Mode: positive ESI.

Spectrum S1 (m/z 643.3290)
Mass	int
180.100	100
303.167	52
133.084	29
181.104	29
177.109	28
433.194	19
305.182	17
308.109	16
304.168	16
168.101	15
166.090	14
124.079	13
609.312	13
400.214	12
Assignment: Tentative composition C28H47N6O11+. This spectrum alone may not be enough to confirm it. RT 6.7 min.
Annotated peaks: 168.101: C9H14NO2+; 305.182: C12H25N4O5+; 400.214: C16H34NO10+

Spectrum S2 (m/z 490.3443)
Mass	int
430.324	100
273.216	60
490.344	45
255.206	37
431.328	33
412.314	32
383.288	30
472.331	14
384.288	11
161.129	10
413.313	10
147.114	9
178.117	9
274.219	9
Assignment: Neutral losses: H2O to 472.331, C2H4O2 to 430.324. No confident formula. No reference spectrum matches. RT 6.8 min.

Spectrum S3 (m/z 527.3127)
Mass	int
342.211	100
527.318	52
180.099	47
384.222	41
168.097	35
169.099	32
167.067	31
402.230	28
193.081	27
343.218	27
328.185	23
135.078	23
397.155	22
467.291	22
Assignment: Neutral losses: C2H4O2 to 467.291. No confident formula. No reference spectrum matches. RT 6.8 min.

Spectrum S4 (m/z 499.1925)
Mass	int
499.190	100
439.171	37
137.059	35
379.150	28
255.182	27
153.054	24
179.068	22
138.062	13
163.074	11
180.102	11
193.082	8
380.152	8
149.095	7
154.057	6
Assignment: Tentative composition C25H32NaO9+. RT 6.8 min.
Annotated peaks: 137.059: C8H9O2+; 149.095: C10H13O+; 153.054: C8H9O3+; 163.074: C10H11O2+; 179.068: C8H12NaO3+; 193.082: C9H14NaO3+; 439.171: C23H28NaO7+ loss of C2H4O2; 499.190: C25H32NaO9+ (precursor)
Candidates for C25H32O9 [M+Na]+, with the chance of each: COc1cc(CCC(CC(CCc2cc(O)c(O)c(OC)c2)OC(C)=O)OC(C)=O)ccc1O: 15%; something else: 85%

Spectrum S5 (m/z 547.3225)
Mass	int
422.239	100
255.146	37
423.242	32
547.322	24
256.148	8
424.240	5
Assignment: Likely formula C32H42N4O4 ([M+H]+, ion C32H43N4O4+). RT 6.9 min.
Annotated peaks: 422.239: C25H32N3O3+; 547.322: C32H43N4O4+ (precursor)

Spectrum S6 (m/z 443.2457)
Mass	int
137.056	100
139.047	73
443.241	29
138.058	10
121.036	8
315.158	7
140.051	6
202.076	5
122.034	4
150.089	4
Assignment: Tentative composition C26H35O6+. A better scan would help confirm this. Some main peaks are unassigned, so the spectrum may be mixed. RT 7.0 min.

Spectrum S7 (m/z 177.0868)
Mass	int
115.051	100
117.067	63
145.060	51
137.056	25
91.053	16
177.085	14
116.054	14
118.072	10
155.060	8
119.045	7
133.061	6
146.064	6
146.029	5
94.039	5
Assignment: Neutral losses: CH4O to 145.060, C2H4O2 to 117.067. Ranked ion formulas (unconfirmed): C6H13N2O4+ 0.46. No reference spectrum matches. RT 7.1 min.

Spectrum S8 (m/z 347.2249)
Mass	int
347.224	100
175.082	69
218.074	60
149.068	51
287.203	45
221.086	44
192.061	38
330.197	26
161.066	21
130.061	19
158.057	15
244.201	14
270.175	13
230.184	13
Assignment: Neutral losses: NH3 to 330.197, C2H4O2 to 287.203. No confident formula. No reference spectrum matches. RT 7.1 min.

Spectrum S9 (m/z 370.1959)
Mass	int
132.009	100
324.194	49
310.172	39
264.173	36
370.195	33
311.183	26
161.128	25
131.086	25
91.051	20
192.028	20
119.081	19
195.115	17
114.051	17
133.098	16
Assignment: Neutral losses: C2H4O2 to 310.172. Small ions: 131.086 C10H11+. No confident formula. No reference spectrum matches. RT 7.2 min.

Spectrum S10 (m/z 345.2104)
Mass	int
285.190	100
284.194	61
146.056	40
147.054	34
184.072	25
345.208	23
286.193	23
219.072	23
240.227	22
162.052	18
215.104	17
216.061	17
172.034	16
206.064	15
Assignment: Neutral losses: C2H4O2 to 285.190. No confident formula. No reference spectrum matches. RT 7.3 min.

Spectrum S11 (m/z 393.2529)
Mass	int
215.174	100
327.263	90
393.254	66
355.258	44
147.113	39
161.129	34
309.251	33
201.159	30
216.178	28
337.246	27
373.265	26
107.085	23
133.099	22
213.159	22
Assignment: Small ions: 107.085 C8H11+. No confident formula. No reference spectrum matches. RT 7.4 min.

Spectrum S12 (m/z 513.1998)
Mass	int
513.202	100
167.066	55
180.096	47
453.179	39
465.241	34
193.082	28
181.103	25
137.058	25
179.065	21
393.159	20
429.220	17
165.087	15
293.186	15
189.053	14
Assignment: Neutral losses: C2H4O2 to 453.179. No confident formula. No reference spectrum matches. RT 7.4 min.

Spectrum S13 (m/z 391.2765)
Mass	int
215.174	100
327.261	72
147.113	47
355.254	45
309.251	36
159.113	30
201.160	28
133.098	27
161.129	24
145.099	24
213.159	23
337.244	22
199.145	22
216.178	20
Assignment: Neutral losses: 2 H2O to 355.254, 3 H2O to 337.244, CH2O2 + H2O to 327.261. Ranked ion formulas (unconfirmed): C19H39N2O6+ 0.10. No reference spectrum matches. RT 7.4 min.

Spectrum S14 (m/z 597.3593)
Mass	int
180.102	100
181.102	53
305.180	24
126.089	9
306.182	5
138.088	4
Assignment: [M+H]+ of C33H48N4O6, probably Stercobilinogen, CCC1C(=O)NC(Cc2[nH]c(Cc3[nH]c(CC4NC(=O)C(C)C4CC)c(C)c3CCC(=O)O)c(CCC(=O)O)c2C)C1C. Class: Tetrapyrroles and derivatives. RT 7.5 min.
Annotated peaks: 138.088: C3H12N3O3+; 180.102: C10H14NO2+; 181.102: C14H13+; 305.180: C12H25N4O5+
Candidates for C33H48N4O6 [M+H]+, with the chance of each: Stercobilinogen, CCC1C(=O)NC(Cc2[nH]c(Cc3[nH]c(CC4NC(=O)C(C)C4CC)c(C)c3CCC(=O)O)c(CCC(=O)O)c2C)C1C: 71%; something else: 29%

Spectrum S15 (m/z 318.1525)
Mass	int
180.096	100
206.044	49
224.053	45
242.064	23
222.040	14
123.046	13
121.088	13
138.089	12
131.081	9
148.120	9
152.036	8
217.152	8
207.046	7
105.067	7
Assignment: Neutral losses: C6H12O6 to 138.089. No confident formula. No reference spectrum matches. RT 7.5 min.

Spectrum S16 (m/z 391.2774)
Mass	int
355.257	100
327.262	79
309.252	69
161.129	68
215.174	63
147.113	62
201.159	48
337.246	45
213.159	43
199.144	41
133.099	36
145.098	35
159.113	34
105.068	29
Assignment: Neutral losses: 2 H2O to 355.257, 3 H2O to 337.246, CH2O2 + H2O to 327.262. Ranked ion formulas (unconfirmed): C19H39N2O6+ 0.11. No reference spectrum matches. RT 7.5 min.

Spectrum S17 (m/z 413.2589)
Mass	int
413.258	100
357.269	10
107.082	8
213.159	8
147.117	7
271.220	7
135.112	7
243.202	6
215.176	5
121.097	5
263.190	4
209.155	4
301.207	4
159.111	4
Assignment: Small ions: 147.117 C11H15+. No confident formula. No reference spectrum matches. RT 7.6 min.

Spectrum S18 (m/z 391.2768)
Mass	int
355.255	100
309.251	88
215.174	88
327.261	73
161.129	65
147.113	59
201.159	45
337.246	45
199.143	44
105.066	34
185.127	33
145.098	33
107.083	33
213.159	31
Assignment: Neutral losses: 2 H2O to 355.255, 3 H2O to 337.246, CH2O2 + H2O to 327.261. Ranked ion formulas (unconfirmed): C19H39N2O6+ 0.14. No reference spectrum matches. RT 7.6 min.

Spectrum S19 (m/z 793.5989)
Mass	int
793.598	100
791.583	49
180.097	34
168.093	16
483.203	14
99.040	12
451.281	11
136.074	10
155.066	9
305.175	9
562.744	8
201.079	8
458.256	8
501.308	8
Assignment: No confident formula. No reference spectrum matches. RT 7.6 min.

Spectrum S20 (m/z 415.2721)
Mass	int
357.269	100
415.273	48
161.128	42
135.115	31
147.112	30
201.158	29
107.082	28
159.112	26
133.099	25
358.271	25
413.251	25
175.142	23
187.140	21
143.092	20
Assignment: No confident formula. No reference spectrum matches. RT 7.7 min.

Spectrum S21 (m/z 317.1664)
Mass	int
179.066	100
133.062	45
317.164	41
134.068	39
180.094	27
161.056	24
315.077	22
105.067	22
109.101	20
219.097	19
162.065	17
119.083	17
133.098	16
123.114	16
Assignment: Small ions: 109.101 C8H13+. No confident formula. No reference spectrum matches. RT 7.8 min.

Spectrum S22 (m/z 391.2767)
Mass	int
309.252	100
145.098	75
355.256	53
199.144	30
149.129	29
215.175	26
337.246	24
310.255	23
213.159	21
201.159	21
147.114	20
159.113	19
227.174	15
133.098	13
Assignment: Neutral losses: 2 H2O to 355.256, 3 H2O to 337.246. Ranked ion formulas (unconfirmed): C19H39N2O6+ 0.15. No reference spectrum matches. RT 7.8 min.

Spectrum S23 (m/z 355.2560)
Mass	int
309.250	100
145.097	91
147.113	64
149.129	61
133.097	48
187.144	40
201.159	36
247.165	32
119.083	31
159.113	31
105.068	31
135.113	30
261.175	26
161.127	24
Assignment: Neutral losses: CH2O2 to 309.250. No confident formula. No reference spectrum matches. RT 7.9 min.

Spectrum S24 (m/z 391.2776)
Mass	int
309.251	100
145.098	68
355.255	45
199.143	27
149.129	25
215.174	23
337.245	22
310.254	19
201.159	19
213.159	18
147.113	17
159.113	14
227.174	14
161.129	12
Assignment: Neutral losses: 2 H2O to 355.255, 3 H2O to 337.245. Ranked ion formulas (unconfirmed): C19H39N2O6+ 0.17. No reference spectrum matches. RT 7.9 min.

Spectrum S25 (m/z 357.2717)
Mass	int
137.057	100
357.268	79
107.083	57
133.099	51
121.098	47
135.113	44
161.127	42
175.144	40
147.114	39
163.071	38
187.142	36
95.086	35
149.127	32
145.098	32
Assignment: Small ions: 149.127 C6H17N2O2+, 95.086 C7H11+. No confident formula. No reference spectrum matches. RT 7.9 min.

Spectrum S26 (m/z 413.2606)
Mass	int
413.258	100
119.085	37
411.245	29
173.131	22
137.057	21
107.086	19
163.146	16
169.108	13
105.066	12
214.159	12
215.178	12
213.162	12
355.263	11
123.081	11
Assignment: Small ions: 107.086 C8H11+. No confident formula. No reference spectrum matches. RT 8.1 min.

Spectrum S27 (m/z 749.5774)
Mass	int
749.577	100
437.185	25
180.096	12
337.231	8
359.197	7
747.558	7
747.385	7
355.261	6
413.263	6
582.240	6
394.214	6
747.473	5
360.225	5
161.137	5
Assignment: Tentative composition C48H77O6+. A better scan would help confirm this. RT 8.2 min.

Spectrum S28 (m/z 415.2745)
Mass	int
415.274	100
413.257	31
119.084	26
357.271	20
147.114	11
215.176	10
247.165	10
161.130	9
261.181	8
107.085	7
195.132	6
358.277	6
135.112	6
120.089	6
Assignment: Small ions: 107.085 C8H11+. No confident formula. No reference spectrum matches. RT 8.4 min.

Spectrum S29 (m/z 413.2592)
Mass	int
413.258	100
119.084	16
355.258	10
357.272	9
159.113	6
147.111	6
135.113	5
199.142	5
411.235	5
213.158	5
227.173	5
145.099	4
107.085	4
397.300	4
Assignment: Small ions: 147.111 C6H15N2O2+, 107.085 C8H11+. No confident formula. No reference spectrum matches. RT 8.5 min.

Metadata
The study covers: Homo sapiens, Rattus norvegicus
MS platform: maXis
Preparation in this study: Stool extracts, C18 reversed-phase UHPLC, Bruker maXis Impact QTOF, positive polarity LC-MS/MS.
Sample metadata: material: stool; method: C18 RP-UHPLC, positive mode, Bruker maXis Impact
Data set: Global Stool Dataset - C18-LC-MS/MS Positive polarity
Tags: Stool
